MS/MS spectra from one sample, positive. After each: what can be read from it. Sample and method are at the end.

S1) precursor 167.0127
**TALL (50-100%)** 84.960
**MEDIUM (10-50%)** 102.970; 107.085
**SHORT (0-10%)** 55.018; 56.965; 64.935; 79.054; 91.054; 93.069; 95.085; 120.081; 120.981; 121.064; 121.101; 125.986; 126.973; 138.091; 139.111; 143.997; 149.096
Reads as inorganic or metal-containing ion. (p = 0.80). Observed at 3.3 min.

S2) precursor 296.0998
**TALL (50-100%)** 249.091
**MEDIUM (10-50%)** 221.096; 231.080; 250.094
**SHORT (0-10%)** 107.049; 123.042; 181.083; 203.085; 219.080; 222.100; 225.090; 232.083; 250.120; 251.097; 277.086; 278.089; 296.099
Tentative composition C18H15O4+. The selected precursor is its M+1 isotope peak. (p = 0.82). Observed at 3.3 min.

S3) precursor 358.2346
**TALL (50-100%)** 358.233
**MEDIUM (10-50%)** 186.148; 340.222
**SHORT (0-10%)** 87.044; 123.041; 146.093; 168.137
Tentative composition C17H32N3O5+. A better scan would help confirm this. (p = 0.74). Observed at 3.3 min.
Peak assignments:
- 87.044: C4H7O2+
- 146.093: C5H12N3O2+
- 168.137: C10H18NO+
- 186.148: C10H20NO2+
- 340.222: C17H30N3O4+ (H2O lost)
- 358.233: precursor

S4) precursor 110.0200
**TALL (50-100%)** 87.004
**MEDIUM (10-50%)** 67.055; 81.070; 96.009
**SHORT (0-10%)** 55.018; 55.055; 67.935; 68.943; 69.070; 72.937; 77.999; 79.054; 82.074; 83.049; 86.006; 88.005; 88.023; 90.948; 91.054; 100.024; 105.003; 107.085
Likely magnesium adduct ion: MgC2H4N3O+. A better scan would help confirm this. (p = 0.90). Observed at 3.3 min.

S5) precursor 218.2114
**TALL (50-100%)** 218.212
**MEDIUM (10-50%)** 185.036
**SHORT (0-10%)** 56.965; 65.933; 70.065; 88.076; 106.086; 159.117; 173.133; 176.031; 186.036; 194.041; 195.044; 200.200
Ion formula C12H28NO2+; adduct and structure open. Observed at 3.4 min.

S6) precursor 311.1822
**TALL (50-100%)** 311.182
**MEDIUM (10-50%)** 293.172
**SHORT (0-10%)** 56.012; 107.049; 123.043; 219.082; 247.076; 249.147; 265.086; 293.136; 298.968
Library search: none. No confident formula. Mass differences fit H2O to 293.172. Low-mass fragments fit 107.049 C7H7O+. Observed at 3.4 min.

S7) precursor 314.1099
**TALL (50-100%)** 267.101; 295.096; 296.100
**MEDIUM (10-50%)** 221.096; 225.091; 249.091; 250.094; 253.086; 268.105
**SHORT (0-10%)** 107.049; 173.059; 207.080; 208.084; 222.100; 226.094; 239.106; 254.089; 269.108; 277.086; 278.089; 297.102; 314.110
Tentative composition C18H17O5+. The selected precursor is its M+1 isotope peak. (p = 0.62). Observed at 3.4 min.

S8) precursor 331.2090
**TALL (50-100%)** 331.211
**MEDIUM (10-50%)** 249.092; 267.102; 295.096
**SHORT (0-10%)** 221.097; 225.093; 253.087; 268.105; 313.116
Ion formula C15H32NaO6+; adduct and structure open. This ion alone may not settle the call. Observed at 3.4 min.

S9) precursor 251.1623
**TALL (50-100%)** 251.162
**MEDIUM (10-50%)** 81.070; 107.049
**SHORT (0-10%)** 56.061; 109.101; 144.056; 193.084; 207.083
Likely formula C13H24O3 ([M+Na]+, ion C13H24NaO3+). A better scan would help confirm this. (p = 0.72). Observed at 3.4 min.
Possible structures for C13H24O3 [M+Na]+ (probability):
- CC1CCC(C(C)C)C2(C1)OCC(CO)O2: 40%
- methyl (2R,3S)-3-nonyloxirane-2-carboxylate, CCCCCCCCCC1OC1C(=O)OC: 3%
- something else: 57%
Peak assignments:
- 81.070: C6H9+
- 107.049: C7H7O+
- 109.101: C8H13+
- 193.084: C9H14NaO3+ (C4H10 lost)
- 251.162: precursor

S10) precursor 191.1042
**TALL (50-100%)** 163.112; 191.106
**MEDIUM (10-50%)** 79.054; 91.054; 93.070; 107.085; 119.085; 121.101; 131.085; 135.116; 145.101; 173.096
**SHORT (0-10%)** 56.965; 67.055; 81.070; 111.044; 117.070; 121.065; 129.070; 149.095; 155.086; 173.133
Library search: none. No confident formula. Low-mass fragments fit 135.116 C10H15+, 121.101 C9H13+, 121.065 C8H9O+, 119.085 C9H11+, 117.070 C9H9+, 111.044 C6H7O2+, 107.085 C8H11+, 93.070 C7H9+, 81.070 C6H9+, 79.054 C6H7+, 67.055 C5H7+. Observed at 3.5 min.

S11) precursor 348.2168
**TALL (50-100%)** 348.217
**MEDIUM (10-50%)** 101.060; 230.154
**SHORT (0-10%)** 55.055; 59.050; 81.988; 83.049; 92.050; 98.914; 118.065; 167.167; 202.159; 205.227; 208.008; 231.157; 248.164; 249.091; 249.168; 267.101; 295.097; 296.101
Tentative composition C20H30NO4+. (p = 0.89). Observed at 3.5 min.
Possible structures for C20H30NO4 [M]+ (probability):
- O=C(O)CCCCCCCC=Cc1cccc[n+]1CCCCC(=O)O (in silico): 13%
- O=C(O)CCCCCCCC=Cc1ccc[n+](CCCCC(=O)O)c1 (in silico): 4%
- something else: 83%
Peak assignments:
- 55.055: C4H7+
- 83.049: C5H7O+
- 101.060: C5H9O2+
- 118.065: C8H8N+
- 202.159: C14H20N+
- 230.154: C15H20NO+
- 248.164: C15H22NO2+
- 348.217: precursor

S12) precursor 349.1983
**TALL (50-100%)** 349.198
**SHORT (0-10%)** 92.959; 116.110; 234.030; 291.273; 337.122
Tentative composition C18H30NaO5+. This ion alone may not settle the call. Observed at 3.5 min.

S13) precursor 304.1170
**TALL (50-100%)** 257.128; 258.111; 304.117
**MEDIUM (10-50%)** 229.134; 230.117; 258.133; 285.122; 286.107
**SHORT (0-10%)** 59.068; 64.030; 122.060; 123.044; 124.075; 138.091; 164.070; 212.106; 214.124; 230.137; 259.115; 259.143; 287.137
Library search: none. No confident formula. Mass differences fit H2O to 286.107, CH2O2 to 258.111, C2H2O3 to 230.117. Observed at 3.5 min.

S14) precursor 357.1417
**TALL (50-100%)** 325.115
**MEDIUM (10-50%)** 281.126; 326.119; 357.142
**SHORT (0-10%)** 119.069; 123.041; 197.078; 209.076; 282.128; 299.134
Likely formula C17H22N2O5 ([M+Na]+, ion C17H22N2NaO5+). (p = 0.80). Observed at 3.6 min.
Peak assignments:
- 123.041: C5H8NaO2+
- 281.126: C15H18N2NaO2+ (C2H4O3 lost)
- 325.115: C16H18N2NaO4+ (CH4O lost)
- 357.142: precursor

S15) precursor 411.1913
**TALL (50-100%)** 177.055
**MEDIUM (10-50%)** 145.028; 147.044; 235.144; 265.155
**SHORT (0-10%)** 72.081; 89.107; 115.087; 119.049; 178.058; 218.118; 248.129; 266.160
Likely COc1cc(C=CC(=O)NCCCCNC(=O)C=Cc2ccc(O)cc2)ccc1O (C23H26N2O5, [M+H]+). (p = 0.71). Observed at 3.6 min.
Possible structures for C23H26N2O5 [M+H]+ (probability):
- COc1cc(C=CC(=O)NCCCCNC(=O)C=Cc2ccc(O)cc2)ccc1O: 71%
- Coumaroyl feruloylputrescine, COc1cc(C=CC(=O)N(CCCCN)C(=O)C=Cc2ccc(O)cc2)ccc1O: 4%
- something else: 25%
Peak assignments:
- 72.081: C4H10N+
- 145.028: C9H5O2+
- 147.044: C9H7O2+ coumaroyl acylium
- 177.055: C10H9O3+ feruloyl acylium
- 218.118: C13H16NO2+ (piece *CCCCNC(=O)C=Cc1ccc(O)cc1)
- 235.144: C13H19N2O2+ (piece *NCCCCNC(=O)C=Cc1ccc(O)cc1)
- 248.129: C14H18NO3+ (piece *CCCCNC(=O)C=Cc1ccc(O)c(OC)c1)
- 265.155: C14H21N2O3+

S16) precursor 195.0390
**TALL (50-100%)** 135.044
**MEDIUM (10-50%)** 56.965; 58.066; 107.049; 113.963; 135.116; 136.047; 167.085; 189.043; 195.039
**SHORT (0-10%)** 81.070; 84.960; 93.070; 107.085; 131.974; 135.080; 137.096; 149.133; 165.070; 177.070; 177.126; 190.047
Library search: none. No confident formula. Observed at 3.6 min.

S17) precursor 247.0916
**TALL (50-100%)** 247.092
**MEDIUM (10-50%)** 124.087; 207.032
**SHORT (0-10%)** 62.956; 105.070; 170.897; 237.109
Reads as siloxane background ion. A better scan would help confirm this. (p = 0.93). Observed at 3.6 min.

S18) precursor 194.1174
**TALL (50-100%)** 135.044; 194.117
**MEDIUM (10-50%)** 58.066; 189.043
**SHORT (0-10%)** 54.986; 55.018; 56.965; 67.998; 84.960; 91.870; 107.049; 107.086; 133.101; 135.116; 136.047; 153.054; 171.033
Tentatively (4-carboxyphenyl)methyl-trimethylazanium, C[N+](C)(C)Cc1ccc(C(=O)O)cc1 (C11H16NO2, [M]+). (p = 0.55). Observed at 3.6 min.
Possible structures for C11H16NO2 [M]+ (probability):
- (4-carboxyphenyl)methyl-trimethylazanium, C[N+](C)(C)Cc1ccc(C(=O)O)cc1: 55%
- (3-carboxyphenyl)methyl-trimethylazanium, C[N+](C)(C)Cc1cccc(C(=O)O)c1: 6%
- something else: 39%
Peak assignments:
- 58.066: C3H8N+
- 107.049: C7H7O+ (C4H9NO lost)
- 135.044: C8H7O2+ (C3H9N lost)
- 194.117: precursor

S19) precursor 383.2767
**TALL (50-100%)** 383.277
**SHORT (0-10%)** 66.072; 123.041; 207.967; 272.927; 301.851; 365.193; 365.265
Tentative composition C20H40NaO5+. A better scan would help confirm this. Observed at 3.6 min.

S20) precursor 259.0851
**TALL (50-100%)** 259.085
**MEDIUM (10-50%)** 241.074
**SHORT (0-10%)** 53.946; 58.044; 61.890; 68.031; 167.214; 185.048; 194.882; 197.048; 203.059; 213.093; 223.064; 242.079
Reads as metal adduct ion. (p = 0.90). Observed at 3.7 min.

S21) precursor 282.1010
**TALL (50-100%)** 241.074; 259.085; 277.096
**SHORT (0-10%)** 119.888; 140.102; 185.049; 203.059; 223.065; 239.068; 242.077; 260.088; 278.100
Reads as metal adduct ion. (p = 0.75). Observed at 3.7 min.

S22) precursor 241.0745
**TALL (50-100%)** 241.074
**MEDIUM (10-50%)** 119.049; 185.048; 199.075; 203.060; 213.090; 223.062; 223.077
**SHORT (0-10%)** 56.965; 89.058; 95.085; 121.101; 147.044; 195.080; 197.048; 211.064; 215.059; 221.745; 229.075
Likely calcium adduct ion: CaC7H20NO3Cl+. (p = 0.51). Observed at 3.7 min.

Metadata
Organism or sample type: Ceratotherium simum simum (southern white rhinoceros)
Instrument: Q Exactive
Preparation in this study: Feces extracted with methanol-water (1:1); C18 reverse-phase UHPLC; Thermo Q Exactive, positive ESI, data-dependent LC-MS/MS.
Extract: methanol-water (1:1)
Sex: female
Setting: zoo
Method: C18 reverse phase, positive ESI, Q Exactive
Material: feces
Health: healthy
Latitude and longitude as deposited: 32.88 N, 117.23 W
Title: SD Zoo - Rhino fecal samples 2019
